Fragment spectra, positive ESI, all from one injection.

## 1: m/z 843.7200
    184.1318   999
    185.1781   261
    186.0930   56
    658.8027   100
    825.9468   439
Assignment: Ion formula probably C49H98N2O6P+. The selected precursor is its M+2 isotope peak. Retention 64.0 min.

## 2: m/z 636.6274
    95.0856   40 C7H11+
    109.1012   33
    266.2842   193 C18H36N+
    270.2789   48 C17H36NO+
    284.2947   380 C18H38NO+
    302.3052   77 C18H40NO2+
    352.3575   29
    600.6072   71 C41H78NO+ (loss of 2 H2O)
    618.6177   999 C41H80NO2+ (loss of H2O)
    636.6195   66
Assignment: A weak lead: Cer 41:1;O2, C41H81NO3, [M+H]+. Confidence 0.55. Retention 64.0 min.

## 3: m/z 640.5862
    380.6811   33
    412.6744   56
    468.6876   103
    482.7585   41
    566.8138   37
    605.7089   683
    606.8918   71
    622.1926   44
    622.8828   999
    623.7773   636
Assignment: Ion formula probably C39H78NO5+. Some main peaks are unassigned, so the spectrum may be mixed. Retention 64.1 min.

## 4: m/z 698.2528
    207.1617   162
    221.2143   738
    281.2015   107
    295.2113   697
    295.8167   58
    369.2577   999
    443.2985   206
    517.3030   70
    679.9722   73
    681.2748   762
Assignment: Reads as siloxane background ion. A better scan would help confirm this. Confidence 0.93. Retention 64.1 min.

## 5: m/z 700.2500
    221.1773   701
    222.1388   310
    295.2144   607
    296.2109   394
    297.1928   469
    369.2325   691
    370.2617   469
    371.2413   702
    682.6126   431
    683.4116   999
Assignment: Reads as siloxane background ion. A better scan would help confirm this. Confidence 0.93. Retention 64.1 min.

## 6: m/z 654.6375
    95.0856   51 C7H11+
    252.2685   64 C17H34N+
    264.2686   486 C18H34N+
    265.2526   177 C18H33O+
    282.2792   763 C18H36NO+
    300.2897   802 C18H38NO2+
    318.3004   308 C18H40NO3+
    354.3729   234 C23H48NO+
    618.6176   246 C41H80NO2+ (loss of 2 H2O)
    636.6286   999 C41H82NO3+ (loss of H2O)
Assignment: Probably Cer 41:0;O3, C41H83NO4, as [M+H]+. Confidence 0.78. Retention 64.1 min.

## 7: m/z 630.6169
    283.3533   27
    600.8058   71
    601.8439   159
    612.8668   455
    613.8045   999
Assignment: The ion is C42H80NO2+. A better scan would help confirm this. Some main peaks are unassigned, so the spectrum may be mixed. Retention 64.2 min.

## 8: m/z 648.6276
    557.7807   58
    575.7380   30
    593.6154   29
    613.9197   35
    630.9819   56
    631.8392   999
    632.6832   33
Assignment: The ion is C42H82NO3+. A better scan would help confirm this. Some main peaks are unassigned, so the spectrum may be mixed. Retention 64.2 min.

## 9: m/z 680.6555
    95.0856   35
    252.2681   40 C17H34N+
    264.2685   371 C18H34N+
    265.2523   127 C18H33O+
    282.2791   573 C18H36NO+
    300.2896   590 C18H38NO2+
    318.3001   258 C18H40NO3+
    363.3622   66 C25H47O+
    644.6333   211 C43H82NO2+ (loss of 2 H2O)
    662.6436   999 C43H84NO3+ (loss of H2O)
Assignment: A weak lead: Cer 43:1;O3, C43H85NO4, [M+H]+. Confidence 0.53. Retention 64.2 min.

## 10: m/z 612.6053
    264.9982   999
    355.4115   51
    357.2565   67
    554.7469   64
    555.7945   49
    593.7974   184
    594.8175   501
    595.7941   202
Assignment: Ion formula probably C42H78NO+. Another ion of the same compound would help confirm this. Retention 64.2 min.

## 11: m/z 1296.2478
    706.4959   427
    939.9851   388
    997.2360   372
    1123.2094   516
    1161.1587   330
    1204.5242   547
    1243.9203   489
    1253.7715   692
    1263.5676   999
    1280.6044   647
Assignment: Ion formula probably C84H163N2O6+. Another ion of the same compound would help confirm this. Some main peaks are unassigned, so the spectrum may be mixed. Retention 64.3 min.

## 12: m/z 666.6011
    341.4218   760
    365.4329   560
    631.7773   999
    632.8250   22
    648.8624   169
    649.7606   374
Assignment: The ion is C41H80NO5+. A better scan would help confirm this. Some main peaks are unassigned, so the spectrum may be mixed. Retention 64.4 min.

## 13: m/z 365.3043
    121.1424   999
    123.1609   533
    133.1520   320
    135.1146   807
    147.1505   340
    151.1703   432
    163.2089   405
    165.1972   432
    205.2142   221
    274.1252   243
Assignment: The ion is C23H41O3+. A better scan would help confirm this. Some main peaks are unassigned, so the spectrum may be mixed. Retention 64.4 min.

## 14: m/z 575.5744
    95.0856   771 C7H11+
    97.1012   347 C7H13+
    109.1012   777 C8H13+
    113.0597   558 C6H9O2+
    121.1011   224 C9H13+
    123.1168   657 C9H15+
    137.1323   458 C10H17+
    151.1480   310 C11H19+
    252.2683   999
    253.2715   284
Assignment: Ion formula probably C39H75O2+. Confidence 0.56. Retention 64.5 min.

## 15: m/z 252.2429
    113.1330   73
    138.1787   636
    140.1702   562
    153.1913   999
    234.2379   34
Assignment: The ion is C15H30N3+. A better scan would help confirm this. Some main peaks are unassigned, so the spectrum may be mixed. Retention 64.5 min.

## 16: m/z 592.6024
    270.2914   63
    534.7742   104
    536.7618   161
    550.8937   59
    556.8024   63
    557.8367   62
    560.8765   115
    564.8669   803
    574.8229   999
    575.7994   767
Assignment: The ion is C39H78NO2+. A better scan would help confirm this. Retention 64.5 min.

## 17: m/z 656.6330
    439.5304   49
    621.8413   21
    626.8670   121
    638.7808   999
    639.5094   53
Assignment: Ion formula probably C44H82NO2+. A better scan would help confirm this. Some main peaks are unassigned, so the spectrum may be mixed. Retention 64.6 min.

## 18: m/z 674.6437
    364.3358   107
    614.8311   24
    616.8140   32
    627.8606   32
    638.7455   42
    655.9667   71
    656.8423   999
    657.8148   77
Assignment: The ion is C44H84NO3+. A better scan would help confirm this. Retention 64.6 min.

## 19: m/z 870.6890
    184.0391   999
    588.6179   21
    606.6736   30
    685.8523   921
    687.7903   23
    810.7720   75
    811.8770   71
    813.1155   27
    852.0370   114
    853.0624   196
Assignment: Ion formula probably C50H97NO8P+. A better scan would help confirm this. Retention 64.7 min.

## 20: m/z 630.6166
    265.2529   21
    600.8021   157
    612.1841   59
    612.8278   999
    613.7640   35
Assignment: The ion is C42H80NO2+. A better scan would help confirm this. Some main peaks are unassigned, so the spectrum may be mixed. Retention 64.7 min.

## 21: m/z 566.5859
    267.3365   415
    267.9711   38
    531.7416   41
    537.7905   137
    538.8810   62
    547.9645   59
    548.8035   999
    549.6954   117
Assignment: The ion is C37H76NO2+. A better scan would help confirm this. Some main peaks are unassigned, so the spectrum may be mixed. Retention 64.8 min.

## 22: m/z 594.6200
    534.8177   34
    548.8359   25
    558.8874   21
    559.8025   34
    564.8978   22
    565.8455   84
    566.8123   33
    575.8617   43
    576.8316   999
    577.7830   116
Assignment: Reads as inorganic or metal-containing ion. Confidence 0.80. Retention 64.8 min.

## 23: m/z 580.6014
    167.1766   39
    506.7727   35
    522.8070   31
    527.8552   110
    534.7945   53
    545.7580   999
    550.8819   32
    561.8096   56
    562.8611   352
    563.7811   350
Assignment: Ion formula probably C38H78NO2+. A better scan would help confirm this. Some main peaks are unassigned, so the spectrum may be mixed. Retention 64.9 min.

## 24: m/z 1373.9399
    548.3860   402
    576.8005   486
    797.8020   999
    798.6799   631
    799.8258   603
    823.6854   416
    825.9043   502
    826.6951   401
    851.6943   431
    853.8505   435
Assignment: Ion formula probably C75H139O17P2+. Another ion of the same compound would help confirm this. Some main peaks are unassigned, so the spectrum may be mixed. Retention 64.9 min.

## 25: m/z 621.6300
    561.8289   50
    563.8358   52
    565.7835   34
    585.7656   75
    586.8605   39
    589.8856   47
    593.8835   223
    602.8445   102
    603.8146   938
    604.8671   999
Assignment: Ion formula probably C40H81N2O2+. Another ion of the same compound would help confirm this. Retention 64.9 min.

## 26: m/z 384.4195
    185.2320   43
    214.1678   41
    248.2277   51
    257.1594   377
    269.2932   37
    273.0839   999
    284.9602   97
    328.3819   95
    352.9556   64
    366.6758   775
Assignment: The ion is C25H54NO+. A better scan would help confirm this. Some main peaks are unassigned, so the spectrum may be mixed. Retention 65.0 min.

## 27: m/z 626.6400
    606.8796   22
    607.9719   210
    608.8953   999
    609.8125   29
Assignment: Reads as inorganic or metal-containing ion. A better scan would help confirm this. Confidence 0.78. Retention 65.0 min.

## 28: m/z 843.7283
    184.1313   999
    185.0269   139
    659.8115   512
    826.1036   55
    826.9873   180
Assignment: Ion formula probably C49H100N2O6P+. A better scan would help confirm this. Some main peaks are unassigned, so the spectrum may be mixed. Retention 65.0 min.

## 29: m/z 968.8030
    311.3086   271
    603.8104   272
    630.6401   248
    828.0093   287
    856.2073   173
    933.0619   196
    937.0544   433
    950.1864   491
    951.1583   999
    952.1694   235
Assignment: Ion formula probably C57H111NO8P+. A better scan would help confirm this. Some main peaks are unassigned, so the spectrum may be mixed. Retention 65.1 min.

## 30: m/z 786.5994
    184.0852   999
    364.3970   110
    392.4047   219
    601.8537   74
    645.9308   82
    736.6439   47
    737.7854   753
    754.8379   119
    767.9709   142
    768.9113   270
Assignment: Ion formula probably C44H85NO8P+. Retention 65.1 min.

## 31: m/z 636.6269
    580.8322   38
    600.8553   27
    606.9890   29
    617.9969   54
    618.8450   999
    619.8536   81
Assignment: Ion formula probably C41H82NO3+. A better scan would help confirm this. Retention 65.1 min.

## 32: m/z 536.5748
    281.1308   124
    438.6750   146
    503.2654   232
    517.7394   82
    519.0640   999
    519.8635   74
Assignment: Ion formula probably C36H74NO+. Retention 65.2 min.

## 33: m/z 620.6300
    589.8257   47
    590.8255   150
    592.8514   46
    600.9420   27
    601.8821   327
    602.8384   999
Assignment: Reads as inorganic or metal-containing ion. A better scan would help confirm this. Confidence 0.78. Retention 65.2 min.

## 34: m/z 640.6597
    300.3258   89 C19H42NO+
    324.3624   168 C22H46N+
    370.3679   999 C23H48NO2+
    380.4247   118 C26H54N+
    384.3838   82 C24H50NO2+
    398.3997   78 C25H52NO2+
    426.4307   716 C27H56NO2+
    440.4460   98 C28H58NO2+
    606.6543   94
    640.6607   938 C41H86NO3+ (precursor)
Assignment: Ion formula probably C41H86NO3+. Confidence 0.81. Retention 65.2 min.

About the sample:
Organism or sample type: Homo sapiens
Instrument: LTQ Orbitrap Velos
Time: 48 h
Material: primary human airway epithelial cells
Treatment: icMERS-CoV infection
Method: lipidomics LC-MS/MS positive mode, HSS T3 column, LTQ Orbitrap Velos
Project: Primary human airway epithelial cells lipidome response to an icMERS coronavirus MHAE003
